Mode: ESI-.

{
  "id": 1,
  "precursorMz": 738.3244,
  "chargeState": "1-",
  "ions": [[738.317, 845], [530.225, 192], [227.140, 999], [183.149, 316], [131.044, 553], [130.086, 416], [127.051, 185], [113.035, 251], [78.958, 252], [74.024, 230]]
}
By mass alone: 74.024 C2H4NO2-. Commonly read as 74.024 (glycinate), though other structures fit. tR 4.5 min. Energy setting: 40.

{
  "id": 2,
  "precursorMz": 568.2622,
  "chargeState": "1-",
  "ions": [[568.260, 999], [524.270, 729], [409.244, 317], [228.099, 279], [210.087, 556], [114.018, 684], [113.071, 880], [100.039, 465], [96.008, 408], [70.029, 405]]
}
Mass differences fit CO2 to 524.270. By mass alone: 114.018 C4H4NO3-, 113.071 C5H9N2O-, 96.008 C4H2NO2-, 70.029 C3H4NO-. tR 4.4 min. Energy setting: 40.

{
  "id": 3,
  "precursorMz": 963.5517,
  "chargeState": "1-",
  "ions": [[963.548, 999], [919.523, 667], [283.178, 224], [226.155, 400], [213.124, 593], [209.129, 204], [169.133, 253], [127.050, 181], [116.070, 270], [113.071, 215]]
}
By mass alone: 116.070 C5H10NO2-, 113.071 C5H9N2O-. tR 4.4 min. Energy setting: 40.

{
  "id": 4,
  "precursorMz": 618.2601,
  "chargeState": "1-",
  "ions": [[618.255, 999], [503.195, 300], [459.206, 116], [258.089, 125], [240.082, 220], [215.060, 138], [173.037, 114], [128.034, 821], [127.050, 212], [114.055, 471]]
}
By mass alone: 128.034 C5H6NO3-, 114.055 C5H8NO2-. tR 4.5 min. Energy setting: 40.

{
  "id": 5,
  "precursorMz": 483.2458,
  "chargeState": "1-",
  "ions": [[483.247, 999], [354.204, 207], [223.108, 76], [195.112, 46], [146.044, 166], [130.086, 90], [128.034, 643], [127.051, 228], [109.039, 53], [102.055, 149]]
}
Mass differences fit C5H7NO3 to 354.204. By mass alone: 128.034 C5H6NO3-, 102.055 C4H8NO2-. Candidate ion formulas, none certain: C22H35N4O8-, score 0.22. tR 4.4 min. Energy setting: 40.

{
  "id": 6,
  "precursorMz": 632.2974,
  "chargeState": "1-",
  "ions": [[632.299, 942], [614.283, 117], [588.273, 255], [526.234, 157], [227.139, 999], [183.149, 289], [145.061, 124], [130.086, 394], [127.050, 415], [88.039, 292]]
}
Mass differences fit H2O to 614.283. By mass alone: 88.039 C3H6NO2-. Candidate ion formulas, none certain: C35H42N3O8-, score 0.18. tR 4.4 min. Energy setting: 40.

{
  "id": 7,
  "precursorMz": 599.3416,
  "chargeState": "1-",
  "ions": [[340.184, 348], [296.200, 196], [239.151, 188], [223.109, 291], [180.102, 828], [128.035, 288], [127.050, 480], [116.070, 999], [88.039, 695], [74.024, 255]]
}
By mass alone: 116.070 C5H10NO2-, 88.039 C3H6NO2-, 74.024 C2H4NO2-. Commonly read as 74.024 (glycinate), though other structures fit. tR 4.5 min. Energy setting: 40.

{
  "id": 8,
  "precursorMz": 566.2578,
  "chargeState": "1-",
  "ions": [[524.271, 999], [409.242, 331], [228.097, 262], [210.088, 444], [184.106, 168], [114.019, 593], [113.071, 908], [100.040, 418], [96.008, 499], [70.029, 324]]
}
By mass alone: 114.019 C4H4NO3-, 113.071 C5H9N2O-, 100.040 C4H6NO2-, 96.008 C4H2NO2-, 70.029 C3H4NO-. tR 4.4 min. Energy setting: 40.

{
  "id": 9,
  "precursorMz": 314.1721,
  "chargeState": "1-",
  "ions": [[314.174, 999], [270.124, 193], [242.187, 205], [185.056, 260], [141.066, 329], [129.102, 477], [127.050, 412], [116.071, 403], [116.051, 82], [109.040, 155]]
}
Candidate ion formulas, none certain: C14H24N3O5-, score 0.82. The first would be C14H25N3O5 as [M-H]-. If C14H24N3O5-: fragments: 242.187 C12H24N3O2-, 185.056 C7H9N2O4-, 141.066 C6H9N2O2-, 129.102 C6H13N2O-, 127.050 C5H7N2O2-, 116.071 C5H10NO2-, 109.040 C5H5N2O-. The spectrum may be mixed. tR 4.4 min. Energy setting: 40.

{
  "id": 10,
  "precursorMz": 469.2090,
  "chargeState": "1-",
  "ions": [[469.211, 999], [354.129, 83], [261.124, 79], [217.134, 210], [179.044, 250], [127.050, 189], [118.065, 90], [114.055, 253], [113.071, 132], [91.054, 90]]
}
By mass alone: 118.065 C8H8N-, 113.071 C5H9N2O-. Candidate ion formulas, none certain: C24H29N4O6-, score 0.12. tR 4.4 min. Energy setting: 40.

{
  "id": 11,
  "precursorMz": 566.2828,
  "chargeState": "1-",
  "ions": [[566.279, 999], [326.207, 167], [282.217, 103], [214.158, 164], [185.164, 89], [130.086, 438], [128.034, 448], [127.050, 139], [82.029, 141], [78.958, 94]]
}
By mass alone: 128.034 C5H6NO3-. tR 4.5 min. Energy setting: 40.

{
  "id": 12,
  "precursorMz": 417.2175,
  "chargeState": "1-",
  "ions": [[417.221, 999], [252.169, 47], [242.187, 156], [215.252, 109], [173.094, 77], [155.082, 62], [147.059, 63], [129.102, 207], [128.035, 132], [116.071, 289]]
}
By mass alone: 116.071 C5H10NO2-. tR 4.5 min. Energy setting: 40.

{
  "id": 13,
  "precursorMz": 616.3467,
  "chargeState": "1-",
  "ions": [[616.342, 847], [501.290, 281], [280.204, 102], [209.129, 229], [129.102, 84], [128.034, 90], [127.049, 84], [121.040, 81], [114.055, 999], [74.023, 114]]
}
By mass alone: 128.034 C5H6NO3-, 114.055 C5H8NO2-, 74.023 C2H4NO2-. tR 4.4 min. Energy setting: 40.

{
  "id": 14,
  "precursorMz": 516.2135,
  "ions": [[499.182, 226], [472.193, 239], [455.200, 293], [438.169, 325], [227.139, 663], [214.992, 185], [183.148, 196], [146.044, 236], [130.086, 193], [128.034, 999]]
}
Ion formula probably C29H30N3O6-. The spectrum may be mixed. tR 4.5 min. Energy setting: 40.
Assigned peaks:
128.034 C5H6NO3-
130.086 C6H12NO2-
146.044 C5H8NO4-
183.148 C10H19N2O-
227.139 C11H19N2O3-
438.169 C28H24NO4- (CH6N2O2 lost)
499.182 C29H27N2O6- (NH3 lost)

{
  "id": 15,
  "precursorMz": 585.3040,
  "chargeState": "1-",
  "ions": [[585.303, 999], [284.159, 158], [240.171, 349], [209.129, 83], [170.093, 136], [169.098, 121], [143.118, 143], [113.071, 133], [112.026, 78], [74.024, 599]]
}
By mass alone: 113.071 C5H9N2O-, 74.024 C2H4NO2-. Commonly read as 74.024 (glycinate), though other structures fit. tR 4.5 min. Energy setting: 40.

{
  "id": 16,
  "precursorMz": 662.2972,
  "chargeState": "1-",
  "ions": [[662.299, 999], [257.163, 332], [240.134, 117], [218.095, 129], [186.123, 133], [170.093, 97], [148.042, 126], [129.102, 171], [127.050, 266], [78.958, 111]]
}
Unknown. tR 4.4 min. Energy setting: 40.

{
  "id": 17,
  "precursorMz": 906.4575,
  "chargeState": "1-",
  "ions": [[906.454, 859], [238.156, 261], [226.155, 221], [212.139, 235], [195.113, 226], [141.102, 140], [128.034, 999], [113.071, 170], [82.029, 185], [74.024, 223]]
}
By mass alone: 128.034 C5H6NO3-, 82.029 C4H4NO-, 74.024 C2H4NO2-. Commonly read as 74.024 (glycinate), though other structures fit. tR 4.5 min. Energy setting: 40.

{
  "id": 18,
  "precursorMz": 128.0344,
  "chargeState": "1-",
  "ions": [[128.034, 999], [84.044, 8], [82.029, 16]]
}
The ion is C5H6NO3-. Likely class: Carboxylic acids and derivatives. May be an in-source fragment. tR 4.4 min. Energy setting: 40.
Assigned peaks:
82.029 C4H4NO- (CH2O2 lost)
84.044 C4H6NO- (CO2 lost)
128.034 C5H6NO3- precursor

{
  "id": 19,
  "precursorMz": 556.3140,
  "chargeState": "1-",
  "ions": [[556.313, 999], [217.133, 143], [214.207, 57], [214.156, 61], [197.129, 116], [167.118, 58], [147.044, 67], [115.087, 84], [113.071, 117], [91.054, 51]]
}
[M-H]- of C29H43N5O6; a weak lead is CC(C)C(N)C(=O)NC(C(=O)N1CCCC1C(=O)N1CCCC1C(=O)NC(Cc1ccccc1)C(=O)O)C(C)C or something close to it. tR 4.4 min. Energy setting: 40.
Assigned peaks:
91.054 C7H7-
113.071 C5H9N2O-
115.087 C5H11N2O-
147.044 C9H7O2-
167.118 C9H15N2O-
197.129 C10H17N2O2-
217.133 C13H17N2O-
556.313 C29H42N5O6- precursor
Possible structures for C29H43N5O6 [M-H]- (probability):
CC(C)C(N)C(=O)NC(C(=O)N1CCCC1C(=O)N1CCCC1C(=O)NC(Cc1ccccc1)C(=O)O)C(C)C (0.67)
other (0.33)

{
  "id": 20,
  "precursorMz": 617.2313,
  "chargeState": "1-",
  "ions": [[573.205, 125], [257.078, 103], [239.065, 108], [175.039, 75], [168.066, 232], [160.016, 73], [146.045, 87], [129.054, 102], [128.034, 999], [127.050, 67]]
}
By mass alone: 128.034 C5H6NO3-. Candidate ion formulas, none certain: C23H42N2O15P-, score 0.19. tR 4.5 min. Energy setting: 40.

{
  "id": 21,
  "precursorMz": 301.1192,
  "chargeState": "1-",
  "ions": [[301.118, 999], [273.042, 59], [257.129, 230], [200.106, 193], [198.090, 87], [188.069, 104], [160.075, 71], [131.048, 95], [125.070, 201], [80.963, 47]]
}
Mass differences fit CO2 to 257.129. Candidate ion formulas, none certain: C16H17N2O4-, score 0.71. The first would be C16H18N2O4 as [M-H]-. If C16H17N2O4-: fragment formulas: 257.129 C15H17N2O2-, 200.106 C13H14NO-, 198.090 C13H12NO-, 188.069 C11H10NO2-, 160.075 C10H10NO-, 131.048 C9H7O-, 125.070 C6H9N2O-. tR 4.5 min. Energy setting: 40.

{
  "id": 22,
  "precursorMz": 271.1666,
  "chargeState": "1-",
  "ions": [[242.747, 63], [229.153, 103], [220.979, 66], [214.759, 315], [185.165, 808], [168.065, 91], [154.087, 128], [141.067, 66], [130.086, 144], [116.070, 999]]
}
Mass differences fit C2H2O to 229.153, C3H2O3 to 185.165. By mass alone: 154.087 C8H12NO2-, 116.070 C5H10NO2-. tR 4.5 min. Energy setting: 40.

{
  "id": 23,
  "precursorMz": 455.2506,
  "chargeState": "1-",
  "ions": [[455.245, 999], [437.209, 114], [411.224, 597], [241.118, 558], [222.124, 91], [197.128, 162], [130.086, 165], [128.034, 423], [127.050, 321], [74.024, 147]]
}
By mass alone: 128.034 C5H6NO3-, 74.024 C2H4NO2-. Commonly read as 74.024 (glycinate), though other structures fit. Candidate ion formulas, none certain: C21H35N4O7-, score 0.16. tR 4.4 min. Energy setting: 40.

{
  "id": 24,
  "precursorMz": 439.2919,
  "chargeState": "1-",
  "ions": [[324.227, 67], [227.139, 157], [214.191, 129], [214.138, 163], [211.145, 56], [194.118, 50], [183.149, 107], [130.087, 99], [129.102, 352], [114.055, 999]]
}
By mass alone: 130.087 C6H12NO2-, 114.055 C5H8NO2-. tR 4.5 min. Energy setting: 40.

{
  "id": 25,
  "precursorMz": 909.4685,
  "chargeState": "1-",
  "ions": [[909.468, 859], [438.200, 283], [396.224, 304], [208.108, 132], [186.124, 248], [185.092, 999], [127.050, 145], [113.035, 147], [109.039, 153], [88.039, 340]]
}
By mass alone: 109.039 C5H5N2O-, 88.039 C3H6NO2-. tR 4.5 min. Energy setting: 40.

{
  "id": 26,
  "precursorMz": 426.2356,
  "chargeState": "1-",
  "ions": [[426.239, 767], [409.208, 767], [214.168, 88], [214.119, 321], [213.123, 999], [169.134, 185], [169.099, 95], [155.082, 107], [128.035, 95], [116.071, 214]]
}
Mass differences fit NH3 to 409.208. By mass alone: 169.134 C9H17N2O-, 128.035 C5H6NO3-, 116.071 C5H10NO2-. Candidate ion formulas, none certain: C19H32N5O6-, score 0.35; C24H32N3O4-, score 0.27. tR 4.5 min. Energy setting: 40.

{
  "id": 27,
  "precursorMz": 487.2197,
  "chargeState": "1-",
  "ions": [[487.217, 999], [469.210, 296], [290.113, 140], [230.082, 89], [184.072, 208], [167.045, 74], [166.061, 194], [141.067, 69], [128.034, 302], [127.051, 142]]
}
By mass alone: 128.034 C5H6NO3-. tR 4.4 min. Energy setting: 40.

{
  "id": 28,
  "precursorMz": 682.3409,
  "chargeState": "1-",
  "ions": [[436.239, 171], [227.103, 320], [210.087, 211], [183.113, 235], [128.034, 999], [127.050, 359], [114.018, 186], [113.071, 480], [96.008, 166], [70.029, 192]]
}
By mass alone: 128.034 C5H6NO3-, 114.018 C4H4NO3-, 113.071 C5H9N2O-, 96.008 C4H2NO2-, 70.029 C3H4NO-. The spectrum may be mixed. tR 4.4 min. Energy setting: 40.

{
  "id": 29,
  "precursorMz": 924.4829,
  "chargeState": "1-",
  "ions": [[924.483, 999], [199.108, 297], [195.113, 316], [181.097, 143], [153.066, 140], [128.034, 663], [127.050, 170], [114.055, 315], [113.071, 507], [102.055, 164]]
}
By mass alone: 128.034 C5H6NO3-, 114.055 C5H8NO2-, 113.071 C5H9N2O-, 102.055 C4H8NO2-. tR 4.5 min. Energy setting: 40.

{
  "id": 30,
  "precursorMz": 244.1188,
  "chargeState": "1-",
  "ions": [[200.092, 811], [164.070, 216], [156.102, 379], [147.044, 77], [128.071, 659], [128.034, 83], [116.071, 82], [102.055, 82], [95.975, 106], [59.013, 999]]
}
Ion formula probably C11H18NO5-. The spectrum may be mixed. tR 4.5 min. Energy setting: 40.
Assigned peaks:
59.013 C2H3O2-
102.055 C4H8NO2-
116.071 C5H10NO2-
128.034 C5H6NO3-
128.071 C6H10NO2-
147.044 C9H7O2- (C2H11NO3 lost)
156.102 C8H14NO2- (C3H4O3 lost)
164.070 C9H10NO2- (C2H8O3 lost)
200.092 C9H14NO4- (C2H4O lost)

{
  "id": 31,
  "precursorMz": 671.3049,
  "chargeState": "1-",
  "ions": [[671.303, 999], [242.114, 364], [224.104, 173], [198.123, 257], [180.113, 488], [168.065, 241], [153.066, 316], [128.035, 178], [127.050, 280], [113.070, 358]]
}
Unassigned. tR 4.4 min. Energy setting: 40.

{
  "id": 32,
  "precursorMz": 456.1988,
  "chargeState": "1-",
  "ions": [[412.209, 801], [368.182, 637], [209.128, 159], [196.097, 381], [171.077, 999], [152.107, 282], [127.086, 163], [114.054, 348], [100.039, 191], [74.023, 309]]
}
By mass alone: 74.023 C2H4NO2-. Commonly read as 74.023 (glycinate), though other structures fit. tR 4.5 min. Energy setting: 40.

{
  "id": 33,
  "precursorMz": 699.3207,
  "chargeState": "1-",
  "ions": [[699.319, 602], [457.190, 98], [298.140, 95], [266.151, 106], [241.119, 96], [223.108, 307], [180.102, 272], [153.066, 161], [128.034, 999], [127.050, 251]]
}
By mass alone: 128.034 C5H6NO3-. tR 4.5 min. Energy setting: 40.

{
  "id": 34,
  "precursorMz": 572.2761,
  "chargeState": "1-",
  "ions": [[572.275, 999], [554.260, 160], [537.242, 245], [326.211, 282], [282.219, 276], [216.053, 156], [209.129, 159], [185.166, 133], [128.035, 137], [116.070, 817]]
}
Mass differences fit H2O to 554.260. By mass alone: 128.035 C5H6NO3-, 116.070 C5H10NO2-. tR 4.4 min. Energy setting: 40.
